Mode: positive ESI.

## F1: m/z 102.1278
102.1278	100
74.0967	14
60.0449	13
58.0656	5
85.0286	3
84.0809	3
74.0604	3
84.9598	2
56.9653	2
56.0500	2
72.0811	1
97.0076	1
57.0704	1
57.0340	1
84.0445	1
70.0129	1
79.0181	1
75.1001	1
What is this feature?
C6H16N+; most likely C6H15N as [M+H]+. No structure assigned. tR 113 s.

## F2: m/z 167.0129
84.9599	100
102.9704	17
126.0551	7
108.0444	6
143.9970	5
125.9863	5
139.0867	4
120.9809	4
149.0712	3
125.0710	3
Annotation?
Reads as calcium adduct ion (CaC5H7N2O2+). (p = 0.65). tR 149 s.

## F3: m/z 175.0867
175.0867	100	precursor
80.0497	87	C5H6N+ loss of C5H5NO
148.0759	25	C9H10NO+ loss of HCN
125.0026	21
81.0337	20	C5H5O+ loss of C5H6N2
108.0445	19	C6H6NO+ loss of C4H5N
57.0704	16
128.9508	15
126.0548	14
68.0498	13	C4H6N+ loss of C6H5NO
106.9921	13
128.0706	13
159.0656	12
95.0856	12
139.0753	11
135.9452	10
158.0814	10
147.0913	9	C9H11N2+ loss of CO
What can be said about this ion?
Ion formula probably C10H11N2O+. (p = 0.81). tR 115 s.

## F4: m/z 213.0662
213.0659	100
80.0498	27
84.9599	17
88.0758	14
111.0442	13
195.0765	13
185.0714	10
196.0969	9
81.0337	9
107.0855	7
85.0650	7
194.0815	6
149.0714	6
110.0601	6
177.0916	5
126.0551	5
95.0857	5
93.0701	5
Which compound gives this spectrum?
Ion formula C12H9N2O2+; adduct and structure open. This scan alone may not settle the call. tR 135 s.

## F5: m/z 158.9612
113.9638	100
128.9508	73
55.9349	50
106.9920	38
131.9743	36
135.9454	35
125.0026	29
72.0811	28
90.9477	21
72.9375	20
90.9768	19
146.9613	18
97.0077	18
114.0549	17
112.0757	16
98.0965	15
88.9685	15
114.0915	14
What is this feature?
Reads as inorganic or metal-containing ion. (p = 0.80). tR 153 s.

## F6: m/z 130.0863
130.0864	100	precursor
88.9527	65
84.0810	60	C5H10N+ loss of CH2O2
84.0445	43	C4H6NO+ loss of C2H6O
112.0758	39	C6H10NO+ loss of H2O
87.0041	29
67.0546	19	C5H7+ loss of CH5NO2
107.9505	17
113.0599	17	C6H9O2+ loss of NH3
88.0758	16	C4H10NO+ loss of C2H2O
97.0077	16
113.9638	16
86.0601	15	C4H8NO+ loss of C2H4O
102.0914	13	C5H12NO+ loss of CO
60.0449	12	C2H6NO+ loss of C4H6O
83.0493	12	C5H7O+ loss of CH5NO
95.0493	11	C6H7O+ loss of H2O + NH3
55.0548	11	C4H7+ loss of C2H5NO2
Best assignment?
C6H12NO2+; most likely C6H11NO2 as [M+H]+. No structure assigned. (p = 0.82). tR 143 s.

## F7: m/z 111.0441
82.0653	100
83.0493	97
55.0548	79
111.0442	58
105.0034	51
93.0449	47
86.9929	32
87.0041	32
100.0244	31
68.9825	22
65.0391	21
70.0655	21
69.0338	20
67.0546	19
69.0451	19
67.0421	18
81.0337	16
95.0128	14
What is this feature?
Precursor loses CO to 83.0493, C2H2O to 69.0338, CO2 to 67.0546, CH2O2 to 65.0391. Small ions: 95.0128 C5H3O2+, 83.0493 C5H7O+, 81.0337 C5H5O+, 69.0451 C3H5N2+, 69.0338 C4H5O+, 67.0546 C5H7+, 65.0391 C5H5+. No confident formula. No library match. tR 155 s.

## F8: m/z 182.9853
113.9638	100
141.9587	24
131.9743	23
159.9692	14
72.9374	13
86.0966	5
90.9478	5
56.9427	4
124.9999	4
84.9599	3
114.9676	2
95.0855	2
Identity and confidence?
Reads as inorganic or metal-containing ion. (p = 0.80). tR 114 s.

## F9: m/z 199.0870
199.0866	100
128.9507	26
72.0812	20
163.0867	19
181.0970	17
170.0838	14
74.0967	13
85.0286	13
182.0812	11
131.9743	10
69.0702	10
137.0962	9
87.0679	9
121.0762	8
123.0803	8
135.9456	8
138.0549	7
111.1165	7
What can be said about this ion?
Ion formula probably C12H11N2O+. This scan alone may not settle the call. tR 148 s.

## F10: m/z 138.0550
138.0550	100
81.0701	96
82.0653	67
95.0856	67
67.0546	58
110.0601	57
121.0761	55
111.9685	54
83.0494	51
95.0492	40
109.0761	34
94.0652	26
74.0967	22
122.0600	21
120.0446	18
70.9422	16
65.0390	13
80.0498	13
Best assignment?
Ion formula C7H8NO2+; adduct and structure open. tR 118 s.

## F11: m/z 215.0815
81.0337	100	C5H5O+ loss of C7H6N2O
215.0816	80	precursor
80.0497	49	C5H6N+ loss of C7H5NO2
154.1228	38
80.9480	25
175.0868	17
173.0810	15
109.1013	13
155.0703	13
111.0440	12	C6H7O2+ loss of C6H4N2
188.0706	12	C11H10NO2+ loss of HCN
172.1333	9
186.0786	8
129.0546	8
95.0854	8
192.9776	8
67.0546	8	C5H7+ loss of C7H4N2O2
154.1283	8
What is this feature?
Ion formula probably C12H11N2O2+. (p = 0.68). tR 145 s.

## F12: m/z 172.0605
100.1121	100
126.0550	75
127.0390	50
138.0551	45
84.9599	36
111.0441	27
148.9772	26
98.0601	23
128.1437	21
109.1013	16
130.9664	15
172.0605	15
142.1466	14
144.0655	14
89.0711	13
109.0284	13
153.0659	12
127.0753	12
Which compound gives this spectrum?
Ion formula C7H10NO4+; adduct and structure open. This scan alone may not settle the call. tR 123 s.

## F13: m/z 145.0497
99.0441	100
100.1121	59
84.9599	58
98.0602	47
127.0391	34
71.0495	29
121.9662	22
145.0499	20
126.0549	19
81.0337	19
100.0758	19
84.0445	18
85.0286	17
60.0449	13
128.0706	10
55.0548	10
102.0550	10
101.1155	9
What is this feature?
Ion formula C6H9O4+; adduct and structure open. tR 137 s.

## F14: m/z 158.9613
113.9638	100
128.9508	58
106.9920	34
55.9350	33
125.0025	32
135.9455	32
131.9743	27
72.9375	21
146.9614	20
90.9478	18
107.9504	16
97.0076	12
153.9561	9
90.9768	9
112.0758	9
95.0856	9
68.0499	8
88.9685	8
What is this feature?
Reads as inorganic or metal-containing ion. (p = 0.80). tR 129 s.

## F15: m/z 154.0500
108.0444	100	C6H6NO+ loss of CH2O2
126.0550	68	C6H8NO2+ loss of CO
125.0710	27
58.0656	22
80.0497	18	C5H6N+ loss of C2H2O3
136.0757	17
81.0337	11	C5H5O+ loss of C2H3NO2
108.0808	10
109.0478	9
109.0285	8	C6H5O2+ loss of CH3NO
107.0604	7
127.0583	7
154.0501	7	precursor
59.0735	6
68.0498	4	C4H6N+ loss of C3H2O3
83.0493	4
98.0602	4
130.0169	3
Best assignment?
C7H8NO3+; most likely C7H7NO3 as [M+H]+. No structure assigned. (p = 0.81). tR 108 s.

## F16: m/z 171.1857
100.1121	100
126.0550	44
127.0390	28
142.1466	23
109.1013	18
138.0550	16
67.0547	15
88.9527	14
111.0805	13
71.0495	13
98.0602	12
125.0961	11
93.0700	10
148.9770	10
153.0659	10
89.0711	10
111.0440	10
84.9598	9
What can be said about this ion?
C10H23N2+; most likely C10H22N2 as [M+H]+. No structure assigned. Some main peaks are unassigned, so the spectrum may be mixed. tR 144 s.

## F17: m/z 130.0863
130.0863	100	precursor
84.0809	67	C5H10N+ loss of CH2O2
84.0445	60	C4H6NO+ loss of C2H6O
88.9527	52
87.0041	50
112.0757	38	C6H10NO+ loss of H2O
97.0076	33
83.0493	25	C5H7O+ loss of CH5NO
67.0546	21	C5H7+ loss of CH5NO2
107.9503	21
55.0548	21	C4H7+ loss of C2H5NO2
102.0913	21	C5H12NO+ loss of CO
88.0758	18	C4H10NO+ loss of C2H2O
113.9637	18
95.0491	16	C6H7O+ loss of H2O + NH3
89.9398	16
57.0340	13	C3H5O+ loss of C3H7NO
56.0500	13	C3H6N+ loss of C3H6O2
What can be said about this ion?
C6H12NO2+; most likely C6H11NO2 as [M+H]+. No structure assigned. (p = 0.81). tR 110 s.

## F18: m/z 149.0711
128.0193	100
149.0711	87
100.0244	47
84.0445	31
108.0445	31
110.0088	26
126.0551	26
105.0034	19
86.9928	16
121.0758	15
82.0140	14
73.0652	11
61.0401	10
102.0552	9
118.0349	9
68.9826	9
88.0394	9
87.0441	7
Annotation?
Ion formula C8H9N2O+; adduct and structure open. This scan alone may not settle the call. Some main peaks are unassigned, so the spectrum may be mixed. tR 109 s.

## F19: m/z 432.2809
89.0598	100	C4H9O2+
133.0860	54	C6H13O3+
365.1056	12
92.0827	8
177.1122	8	C8H17O4+
275.2552	8
155.8132	7
79.9949	6
72.0305	6
Identity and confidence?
Tentatively Nonaethylene glycol, OCCOCCOCCOCCOCCOCCOCCOCCOCCO (C18H38O10, [M+NH4]+). Likely class: Organooxygen compounds. (p = 0.62). tR 142 s.
Candidates for C18H38O10 [M+NH4]+, with the chance of each: 0.62 Nonaethylene glycol, OCCOCCOCCOCCOCCOCCOCCOCCOCCO; 0.38 none of these

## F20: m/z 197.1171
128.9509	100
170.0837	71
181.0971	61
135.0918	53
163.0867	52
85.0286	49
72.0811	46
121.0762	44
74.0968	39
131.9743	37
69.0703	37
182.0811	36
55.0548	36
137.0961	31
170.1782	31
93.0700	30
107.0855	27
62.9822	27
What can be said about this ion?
Ion formula C11H17O3+; adduct and structure open. This scan alone may not settle the call. Some main peaks are unassigned, so the spectrum may be mixed. tR 153 s.

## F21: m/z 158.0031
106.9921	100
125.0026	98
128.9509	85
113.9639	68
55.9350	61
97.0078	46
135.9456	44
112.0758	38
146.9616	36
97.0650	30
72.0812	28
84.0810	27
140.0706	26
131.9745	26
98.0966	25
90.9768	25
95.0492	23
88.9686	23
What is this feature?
Reads as iron adduct ion (FeC5H10O2+). This scan alone may not settle the call. (p = 0.95). tR 150 s.

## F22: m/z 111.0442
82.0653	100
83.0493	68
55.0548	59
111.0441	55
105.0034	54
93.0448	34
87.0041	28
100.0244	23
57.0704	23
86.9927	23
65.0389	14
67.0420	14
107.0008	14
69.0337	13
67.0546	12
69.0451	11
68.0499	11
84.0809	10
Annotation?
Precursor loses CO to 83.0493, C2H2O to 69.0337, CO2 to 67.0546, CH2O2 to 65.0389. Small ions: 83.0493 C5H7O+, 69.0451 C3H5N2+, 69.0337 C4H5O+, 67.0546 C5H7+, 65.0389 C5H5+. No confident formula. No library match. tR 113 s.

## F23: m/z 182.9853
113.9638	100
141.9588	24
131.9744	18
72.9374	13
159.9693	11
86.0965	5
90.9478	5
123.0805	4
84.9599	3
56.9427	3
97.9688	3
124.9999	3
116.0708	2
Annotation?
Reads as inorganic or metal-containing ion. (p = 0.80). tR 135 s.

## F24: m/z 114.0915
114.0915	100	precursor
72.0811	57	C4H10N+ loss of C2H2O
96.0809	23	C6H10N+ loss of H2O
72.9375	20
70.0655	12	C4H8N+ loss of C2H4O
69.0703	9	C5H9+ loss of CH3NO
90.9478	9
86.0601	9	C4H8NO+ loss of C2H4
55.0548	6	C4H7+ loss of C2H5NO
97.0649	5	C6H9O+ loss of NH3
85.0762	4
71.0294	4
58.0656	4	C3H8N+ loss of C3H4O
96.0443	3
68.0499	3	C4H6N+ loss of C2H6O
98.0965	3
69.0338	3	C4H5O+ loss of C2H7N
79.0545	3	C6H7+ loss of H2O + NH3
Best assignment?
C6H12NO+; most likely C6H11NO as [M+H]+. No structure assigned. (p = 0.86). tR 152 s.
Candidates for C6H11NO [M+H]+, with the chance of each: 0.08 3-iminohexan-2-one, CCCC(=N)C(C)=O; 0.05 2-Acetylpyrrolidine, CC(=O)C1CCCN1; 0.03 5-iminohexan-2-one, CC(=N)CCC(C)=O; 0.84 none of these

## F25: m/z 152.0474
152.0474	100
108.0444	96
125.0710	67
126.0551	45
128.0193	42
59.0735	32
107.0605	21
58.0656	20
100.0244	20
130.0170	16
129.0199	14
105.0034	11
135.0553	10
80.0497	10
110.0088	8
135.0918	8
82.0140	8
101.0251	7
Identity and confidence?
Ion formula probably C6H11KNO+. This ion alone may not settle the call. Some main peaks are unassigned, so the spectrum may be mixed. tR 141 s.

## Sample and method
Source: Homo sapiens
MS platform: Q Exactive
Material: human milk
Accession: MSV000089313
